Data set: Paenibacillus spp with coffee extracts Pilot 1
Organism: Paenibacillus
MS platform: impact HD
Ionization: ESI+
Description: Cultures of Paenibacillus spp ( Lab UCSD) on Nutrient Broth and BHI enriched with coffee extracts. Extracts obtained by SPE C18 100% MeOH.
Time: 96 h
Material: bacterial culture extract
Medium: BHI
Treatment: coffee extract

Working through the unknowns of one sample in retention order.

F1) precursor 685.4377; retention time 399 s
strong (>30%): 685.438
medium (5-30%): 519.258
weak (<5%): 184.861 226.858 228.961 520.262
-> Best ion formula, uncertain: C42H63NaO4P+. This ion alone may not settle the call.

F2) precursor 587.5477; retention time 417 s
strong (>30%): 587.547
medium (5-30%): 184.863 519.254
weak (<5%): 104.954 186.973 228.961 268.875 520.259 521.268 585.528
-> Likely inorganic or metal-containing ion. This scan alone may not settle the call. Estimated probability 0.78.

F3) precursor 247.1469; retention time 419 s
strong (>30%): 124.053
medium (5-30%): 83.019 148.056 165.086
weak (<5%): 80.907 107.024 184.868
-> Formula candidates: C11H23N2O2S+ (60% of fragment height). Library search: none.

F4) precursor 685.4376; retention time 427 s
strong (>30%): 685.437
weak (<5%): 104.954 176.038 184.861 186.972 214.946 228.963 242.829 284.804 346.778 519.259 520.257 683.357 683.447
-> Composition C42H63NaO4P+; not identified further. This ion alone may not settle the call.

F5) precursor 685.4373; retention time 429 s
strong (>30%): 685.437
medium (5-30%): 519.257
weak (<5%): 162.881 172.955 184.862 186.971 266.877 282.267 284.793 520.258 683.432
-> Composition C42H63NaO4P+; not identified further. This ion alone may not settle the call.

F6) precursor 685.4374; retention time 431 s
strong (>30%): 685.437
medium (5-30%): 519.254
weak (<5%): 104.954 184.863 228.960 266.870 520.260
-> Best ion formula, uncertain: C42H63NaO4P+. This ion alone may not settle the call.

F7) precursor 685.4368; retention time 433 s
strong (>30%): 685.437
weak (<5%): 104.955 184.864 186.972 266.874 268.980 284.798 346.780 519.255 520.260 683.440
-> Best ion formula, uncertain: C42H63NaO4P+. This ion alone may not settle the call.

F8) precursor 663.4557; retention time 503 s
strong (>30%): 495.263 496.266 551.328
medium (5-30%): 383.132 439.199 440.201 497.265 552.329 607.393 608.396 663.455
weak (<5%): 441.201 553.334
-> Best ion formula, uncertain: C42H64O4P+. The call may need more than this one scan.

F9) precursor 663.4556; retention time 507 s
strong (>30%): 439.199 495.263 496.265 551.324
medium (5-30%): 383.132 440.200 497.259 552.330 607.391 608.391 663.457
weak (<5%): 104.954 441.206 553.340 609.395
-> Best ion formula, uncertain: C42H64O4P+. The call may need more than this one scan.

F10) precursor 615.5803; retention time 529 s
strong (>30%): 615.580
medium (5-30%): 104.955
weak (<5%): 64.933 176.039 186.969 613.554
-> Likely inorganic or metal-containing ion. Estimated probability 0.65.

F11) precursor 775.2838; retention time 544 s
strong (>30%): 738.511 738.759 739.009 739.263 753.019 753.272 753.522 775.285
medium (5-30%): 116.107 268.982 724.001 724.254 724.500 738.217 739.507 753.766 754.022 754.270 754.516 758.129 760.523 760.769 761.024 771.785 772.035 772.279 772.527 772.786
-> Neutral losses: 2 H2O to 739.263. Low-mass fragments fit 116.107 C6H14NO+. No confident formula. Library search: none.

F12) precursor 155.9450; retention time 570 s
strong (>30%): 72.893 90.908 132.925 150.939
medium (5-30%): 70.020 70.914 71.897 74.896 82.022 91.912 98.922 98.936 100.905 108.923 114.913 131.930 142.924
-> Likely inorganic or metal-containing ion. Estimated probability 0.80.

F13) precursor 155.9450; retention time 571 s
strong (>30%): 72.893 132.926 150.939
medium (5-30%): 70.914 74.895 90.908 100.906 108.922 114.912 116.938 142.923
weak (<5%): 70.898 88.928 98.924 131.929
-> Likely inorganic or metal-containing ion. Estimated probability 0.80.

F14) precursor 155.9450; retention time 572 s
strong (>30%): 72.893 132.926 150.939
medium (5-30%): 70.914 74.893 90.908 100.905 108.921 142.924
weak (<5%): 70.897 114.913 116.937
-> Likely inorganic or metal-containing ion. Estimated probability 0.80.

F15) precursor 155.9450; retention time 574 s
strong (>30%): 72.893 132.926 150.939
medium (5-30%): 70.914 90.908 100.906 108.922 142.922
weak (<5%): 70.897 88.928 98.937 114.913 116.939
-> Likely inorganic or metal-containing ion. Estimated probability 0.80.

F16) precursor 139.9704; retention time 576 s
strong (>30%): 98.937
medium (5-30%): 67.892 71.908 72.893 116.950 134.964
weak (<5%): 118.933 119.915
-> Likely inorganic or metal-containing ion. Estimated probability 0.80.

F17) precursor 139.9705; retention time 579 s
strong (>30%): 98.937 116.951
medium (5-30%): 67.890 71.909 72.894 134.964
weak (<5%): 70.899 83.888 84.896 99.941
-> Likely inorganic or metal-containing ion. Estimated probability 0.80.

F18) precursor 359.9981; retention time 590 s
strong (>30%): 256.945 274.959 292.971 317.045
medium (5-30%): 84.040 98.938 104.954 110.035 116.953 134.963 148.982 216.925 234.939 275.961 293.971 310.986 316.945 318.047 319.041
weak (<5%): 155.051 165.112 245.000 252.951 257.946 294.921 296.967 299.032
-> Likely inorganic or metal-containing ion. Estimated probability 0.80.

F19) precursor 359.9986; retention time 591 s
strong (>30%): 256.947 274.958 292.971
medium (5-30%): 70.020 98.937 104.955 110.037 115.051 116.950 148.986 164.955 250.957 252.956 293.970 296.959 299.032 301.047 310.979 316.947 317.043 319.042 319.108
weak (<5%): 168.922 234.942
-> Likely inorganic or metal-containing ion. Estimated probability 0.80.
